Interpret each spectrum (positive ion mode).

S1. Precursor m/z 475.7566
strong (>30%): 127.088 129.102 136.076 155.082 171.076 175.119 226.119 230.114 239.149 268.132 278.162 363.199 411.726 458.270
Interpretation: Unknown. Retention time: 3.8 min.

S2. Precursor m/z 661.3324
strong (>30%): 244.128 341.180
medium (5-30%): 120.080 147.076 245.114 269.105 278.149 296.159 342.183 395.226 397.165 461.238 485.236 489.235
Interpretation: Fragments with one fitting formula: 147.076 C5H11N2O3+, 120.080 C8H10N+. Retention time: 4.5 min.

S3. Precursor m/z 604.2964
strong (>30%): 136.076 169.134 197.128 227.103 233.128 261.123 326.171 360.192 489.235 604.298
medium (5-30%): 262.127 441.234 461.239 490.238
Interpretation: Likely beta-casochemotide-1, CC(C)C(NC(=O)C1CCCN1C(=O)C(N)Cc1ccc(O)cc1)C(=O)NC(CCC(=O)O)C(=O)N1CCCC1C(=O)O or a close isomer (C29H41N5O9, [M+H]+). Likely class: Polypeptides. (p = 0.74). Retention time: 4.1 min.
Ranked candidates for C29H41N5O9 [M+H]+: beta-casochemotide-1, CC(C)C(NC(=O)C1CCCN1C(=O)C(N)Cc1ccc(O)cc1)C(=O)NC(CCC(=O)O)C(=O)N1CCCC1C(=O)O 0.74 | not listed 0.26
Fragment ions: 136.076: C8H10NO+ | 169.134: C9H17N2O+ | 197.128: C10H17N2O2+ | 227.103: C10H15N2O4+ | 233.128: C13H17N2O2+ | 261.123: C14H17N2O3+ | 326.171: C15H24N3O5+ | 360.192: C19H26N3O4+ | 441.234: C20H33N4O7+ | 461.239: C23H33N4O6+ | 489.235: C24H33N4O7+ | 604.298: precursor

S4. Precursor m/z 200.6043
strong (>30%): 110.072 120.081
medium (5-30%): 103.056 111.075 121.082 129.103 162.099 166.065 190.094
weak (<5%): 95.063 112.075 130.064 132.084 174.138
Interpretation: No annotation. Retention time: 3.4 min.

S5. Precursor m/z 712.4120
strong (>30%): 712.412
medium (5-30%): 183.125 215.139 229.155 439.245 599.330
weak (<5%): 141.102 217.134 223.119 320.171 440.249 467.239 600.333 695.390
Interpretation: Tentative composition C35H54N9O7+. (p = 0.64). Retention time: 4.7 min.
Fragment ions: 141.102: C7H13N2O+ | 183.125: C8H15N4O+ | 215.139: C10H19N2O3+ | 217.134: C13H17N2O+ | 223.119: C10H15N4O2+ | 229.155: C11H21N2O3+ | 695.390: C35H51N8O7+ loss of NH3 | 712.412: precursor

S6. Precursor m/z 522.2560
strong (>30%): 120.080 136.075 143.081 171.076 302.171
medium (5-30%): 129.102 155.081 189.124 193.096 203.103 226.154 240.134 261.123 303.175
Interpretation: Ion C24H36N5O8+, likely [M+H]+ of C24H35N5O8; structure open. (p = 0.81). Retention time: 4.2 min.
Fragment ions: 120.080: C8H10N+ | 129.102: C6H13N2O+ | 136.075: C8H10NO+ | 143.081: C6H11N2O2+ | 155.081: C7H11N2O2+ | 171.076: C7H11N2O3+ | 189.124: C8H17N2O3+ | 193.096: C10H13N2O2+ | 203.103: C8H15N2O4+ | 226.154: C11H20N3O2+ | 240.134: C11H18N3O3+ | 261.123: C14H17N2O3+ | 302.171: C13H24N3O5+

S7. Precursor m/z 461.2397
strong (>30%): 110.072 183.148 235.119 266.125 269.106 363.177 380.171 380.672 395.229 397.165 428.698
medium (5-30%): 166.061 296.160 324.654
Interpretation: No confident match or formula. Retention time: 3.9 min.

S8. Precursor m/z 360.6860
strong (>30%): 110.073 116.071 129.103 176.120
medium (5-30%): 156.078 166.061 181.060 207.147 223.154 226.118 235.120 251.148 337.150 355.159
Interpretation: Fragments with one fitting formula: 116.071 C5H10NO2+. Retention time: 3.6 min.

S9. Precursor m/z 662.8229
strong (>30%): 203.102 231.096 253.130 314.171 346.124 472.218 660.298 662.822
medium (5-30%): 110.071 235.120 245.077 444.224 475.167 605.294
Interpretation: No annotation. Retention time: 3.9 min.

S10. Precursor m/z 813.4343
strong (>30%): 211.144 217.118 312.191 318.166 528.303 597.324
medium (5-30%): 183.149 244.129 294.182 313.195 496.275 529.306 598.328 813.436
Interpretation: Ion C36H61N8O13+, likely [M+H]+ of C36H60N8O13; structure open. (p = 0.81). Retention time: 4.6 min.
Fragment ions: 183.149: C10H19N2O+ | 211.144: C11H19N2O2+ | 294.182: C15H24N3O3+ | 813.436: precursor

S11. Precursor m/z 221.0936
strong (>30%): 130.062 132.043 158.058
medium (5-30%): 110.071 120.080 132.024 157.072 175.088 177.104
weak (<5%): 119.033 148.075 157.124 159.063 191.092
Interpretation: Tentative composition C11H13N2O3+. A better scan would help confirm this. Retention time: 3.1 min.

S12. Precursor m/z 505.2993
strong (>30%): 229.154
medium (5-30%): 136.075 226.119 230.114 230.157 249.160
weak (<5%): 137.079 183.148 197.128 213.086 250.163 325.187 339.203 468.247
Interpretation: [M+H]+ of C26H40N4O6; a weak lead is CCC(C)C(NC(=O)C1CCCN1C(=O)C(NC(=O)C(N)Cc1ccc(O)cc1)C(C)CC)C(=O)O or something close to it. (p = 0.53). Retention time: 4.7 min.
Ranked candidates for C26H40N4O6 [M+H]+: CCC(C)C(NC(=O)C1CCCN1C(=O)C(NC(=O)C(N)Cc1ccc(O)cc1)C(C)CC)C(=O)O 0.38 | CCC(C)C(NC(=O)C1CCCN1C(=O)C(CC(C)C)NC(=O)C(N)Cc1ccc(O)cc1)C(=O)O (in silico) 0.03 | CCC(C)C(NC(=O)C(N)Cc1ccc(O)cc1)C(=O)N1CCCC1C(=O)NC(CC(C)C)C(=O)O (in silico) 0.03 | not listed 0.56
Fragment ions: 136.075: C8H10NO+ | 183.148: C10H19N2O+ | 226.119: C10H16N3O3+ | 229.154: C11H21N2O3+ | 230.114: C9H16N3O4+ | 249.160: C14H21N2O2+

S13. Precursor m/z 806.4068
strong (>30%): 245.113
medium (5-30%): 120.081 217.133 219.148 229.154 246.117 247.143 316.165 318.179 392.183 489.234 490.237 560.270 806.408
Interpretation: [M+H]+ of C41H55N7O10; a weak lead is CC(NC(=O)C(NC(=O)C(N)Cc1ccccc1)C(C)C)C(=O)N1CCCC1C(=O)NC(Cc1ccccc1)C(=O)N1CCCC1C(=O)NC(CCC(=O)O)C(=O)O or something close to it. Likely class: Carboxylic acids and derivatives. (p = 0.60). Retention time: 4.8 min.
Ranked candidates for C41H55N7O10 [M+H]+: CC(NC(=O)C(NC(=O)C(N)Cc1ccccc1)C(C)C)C(=O)N1CCCC1C(=O)NC(Cc1ccccc1)C(=O)N1CCCC1C(=O)NC(CCC(=O)O)C(=O)O 0.60 | not listed 0.40
Fragment ions: 120.081: C8H10N+ | 217.133: C13H17N2O+ | 229.154: C11H21N2O3+ | 247.143: C14H19N2O2+ | 316.165: C17H22N3O3+ | 489.234: C24H33N4O7+ | 806.408: precursor

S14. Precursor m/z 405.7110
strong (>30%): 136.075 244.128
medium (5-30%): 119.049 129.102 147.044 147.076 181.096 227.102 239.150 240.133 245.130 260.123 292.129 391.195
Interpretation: Fragments with one fitting formula: 147.076 C5H11N2O3+. Retention time: 3.8 min.

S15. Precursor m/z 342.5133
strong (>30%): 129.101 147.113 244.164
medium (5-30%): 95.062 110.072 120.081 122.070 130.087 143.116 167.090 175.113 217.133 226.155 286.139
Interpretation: Fragments with one fitting formula: 130.087 C6H12NO2+, 120.081 C8H10N+. Often a marker: 120.081 (phenylalanine immonium); isomers are possible. Retention time: 3.8 min.

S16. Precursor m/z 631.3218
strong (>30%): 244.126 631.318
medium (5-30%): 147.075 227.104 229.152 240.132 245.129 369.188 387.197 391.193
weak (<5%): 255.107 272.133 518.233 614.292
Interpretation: Ion C26H47N8O8S+, likely [M+H]+ of C26H46N8O8S; structure open. A better scan would help confirm this. (p = 0.88). Retention time: 4.0 min.
Fragment ions: 147.075: C5H11N2O3+ | 244.126: C5H18N5O6+ | 614.292: C26H44N7O8S+ loss of NH3 | 631.318: precursor

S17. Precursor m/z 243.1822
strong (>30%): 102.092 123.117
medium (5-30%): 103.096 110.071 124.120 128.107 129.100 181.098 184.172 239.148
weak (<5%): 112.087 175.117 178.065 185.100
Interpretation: Tentative formulas, best first: C11H23N4O2+ 0.11. Fragments with one fitting formula: 123.117 C9H15+, 102.092 C5H12NO+. Retention time: 3.6 min.

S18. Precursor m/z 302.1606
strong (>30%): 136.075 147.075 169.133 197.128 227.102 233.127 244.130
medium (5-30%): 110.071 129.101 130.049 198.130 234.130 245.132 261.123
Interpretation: Fragments with one fitting formula: 130.049 C5H8NO3+. Retention time: 3.9 min.

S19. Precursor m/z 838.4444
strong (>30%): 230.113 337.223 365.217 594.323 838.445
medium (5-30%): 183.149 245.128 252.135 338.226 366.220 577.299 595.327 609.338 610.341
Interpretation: [M+H]+ of C41H59N9O10; a weak lead is CCC(C)C(NC(=O)C1CCCN1C(=O)CNC(=O)C1CCCN1C(=O)C(Cc1ccccc1)NC(=O)C1CCCN1)C(=O)N1CCCC1C(=O)NC(CC(N)=O)C(=O)O or something close to it. (p = 0.52). Retention time: 4.6 min.
Ranked candidates for C41H59N9O10 [M+H]+: CCC(C)C(NC(=O)C1CCCN1C(=O)CNC(=O)C1CCCN1C(=O)C(Cc1ccccc1)NC(=O)C1CCCN1)C(=O)N1CCCC1C(=O)NC(CC(N)=O)C(=O)O 0.52 | CC(C)CC(NC(=O)C1CCCN1C(=O)CNC(=O)C1CCCN1C(=O)C(Cc1ccccc1)NC(=O)C1CCCN1)C(=O)N1CCCC1C(=O)NC(CC(N)=O)C(=O)O (in silico) 0.05 | not listed 0.43
Fragment ions: 183.149: C10H19N2O+ | 245.128: C14H17N2O2+ | 252.135: C12H18N3O3+ | 838.445: precursor

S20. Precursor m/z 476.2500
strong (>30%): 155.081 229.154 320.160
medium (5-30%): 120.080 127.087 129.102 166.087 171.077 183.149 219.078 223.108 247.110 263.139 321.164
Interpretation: Tentative composition C23H34N5O6+. (p = 0.51). Retention time: 4.5 min.
Fragment ions: 120.080: C8H10N+ | 127.087: C6H11N2O+ | 129.102: C6H13N2O+ | 155.081: C7H11N2O2+ | 166.087: C9H12NO2+ | 171.077: C7H11N2O3+ | 183.149: C10H19N2O+ | 219.078: C14H9N3+• | 223.108: C11H15N2O3+ | 229.154: C11H21N2O3+ | 247.110: C18H15O+ | 263.139: C14H19N2O3+ | 320.160: C16H22N3O4+

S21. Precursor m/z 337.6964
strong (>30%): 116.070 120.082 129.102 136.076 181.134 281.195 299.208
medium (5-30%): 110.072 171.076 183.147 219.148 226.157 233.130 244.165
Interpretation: Fragments with one fitting formula: 136.076 C8H10NO+, 116.070 C5H10NO2+. Often a marker: 136.076 (tyrosine immonium); isomers are possible. Retention time: 3.9 min.

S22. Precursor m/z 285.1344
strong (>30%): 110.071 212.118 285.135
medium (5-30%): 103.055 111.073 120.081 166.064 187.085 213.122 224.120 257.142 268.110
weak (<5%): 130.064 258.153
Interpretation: Tentative formulas, best first: C15H17N4O2+ 0.87. The first would be C15H16N4O2 as [M+H]+. Under C15H17N4O2+: main product ions: 212.118 C13H14N3+, 130.064 C9H8N+, 120.081 C8H10N+, 110.071 C5H8N3+. Retention time: 3.3 min.

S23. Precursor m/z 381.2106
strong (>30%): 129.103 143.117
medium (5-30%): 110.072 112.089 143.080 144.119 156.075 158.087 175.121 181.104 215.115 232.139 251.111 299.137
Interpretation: Fragments with one fitting formula: 129.103 C6H13N2O+. Retention time: 3.5 min.

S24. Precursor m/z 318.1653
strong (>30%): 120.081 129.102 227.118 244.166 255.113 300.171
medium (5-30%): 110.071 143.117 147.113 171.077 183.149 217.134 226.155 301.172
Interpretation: Neutral losses: C2H2O3 to 244.166. Fragments with one fitting formula: 129.102 C6H13N2O+, 120.081 C8H10N+. Often a marker: 120.081 (phenylalanine immonium); isomers are possible. Retention time: 3.7 min.

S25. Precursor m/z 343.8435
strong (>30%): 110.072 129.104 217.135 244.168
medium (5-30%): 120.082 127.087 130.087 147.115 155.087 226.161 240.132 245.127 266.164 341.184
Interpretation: Fragments with one fitting formula: 130.087 C6H12NO2+, 127.087 C6H11N2O+. Retention time: 3.4 min.

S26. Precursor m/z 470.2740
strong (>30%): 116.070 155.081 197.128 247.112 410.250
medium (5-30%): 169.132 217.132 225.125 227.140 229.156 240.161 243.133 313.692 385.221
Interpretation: Neutral losses: C2H4O2 to 410.250. Fragments with one fitting formula: 116.070 C5H10NO2+. Retention time: 4.5 min.

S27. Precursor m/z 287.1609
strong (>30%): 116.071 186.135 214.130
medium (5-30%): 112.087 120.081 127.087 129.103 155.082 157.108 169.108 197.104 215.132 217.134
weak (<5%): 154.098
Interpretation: Tentative formulas, best first: C13H23N2O5+ 0.08. Fragments with one fitting formula: 129.103 C6H13N2O+, 127.087 C6H11N2O+, 120.081 C8H10N+, 116.071 C5H10NO2+. Retention time: 4.0 min.

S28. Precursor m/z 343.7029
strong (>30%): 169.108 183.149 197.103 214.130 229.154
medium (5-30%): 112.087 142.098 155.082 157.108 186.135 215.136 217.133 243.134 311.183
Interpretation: Not annotated. Retention time: 4.4 min.

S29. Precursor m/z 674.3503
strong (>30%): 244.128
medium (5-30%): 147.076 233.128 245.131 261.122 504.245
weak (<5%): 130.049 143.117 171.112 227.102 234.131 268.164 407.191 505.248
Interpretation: [M+H]+ of C32H47N7O9; a weak lead is CC(N)C(=O)NC(C(=O)N1CCCC1C(=O)NC(Cc1ccc(O)cc1)C(=O)N1CCCC1C(=O)NC(CCC(N)=O)C(=O)O)C(C)C or something close to it. (p = 0.51). Retention time: 4.0 min.
Ranked candidates for C32H47N7O9 [M+H]+: CC(N)C(=O)NC(C(=O)N1CCCC1C(=O)NC(Cc1ccc(O)cc1)C(=O)N1CCCC1C(=O)NC(CCC(N)=O)C(=O)O)C(C)C 0.51 | not listed 0.49
Fragment ions: 147.076: C5H11N2O3+ | 233.128: C13H17N2O2+ | 244.128: C10H18N3O4+ | 261.122: C14H17N2O3+ | 268.164: C13H22N3O3+

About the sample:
Organism or sample type: Cutibacterium acnes
Instrument: maXis
Preparation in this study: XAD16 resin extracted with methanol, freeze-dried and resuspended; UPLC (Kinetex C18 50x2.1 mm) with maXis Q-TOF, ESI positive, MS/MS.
Strain: KPA171202
Extract: methanol-water (4:1)
Treatment: monoculture
Medium: BHI with XAD16
Method: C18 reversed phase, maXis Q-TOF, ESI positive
Material: culture XAD16 extract
Setting: anaerobic
Study: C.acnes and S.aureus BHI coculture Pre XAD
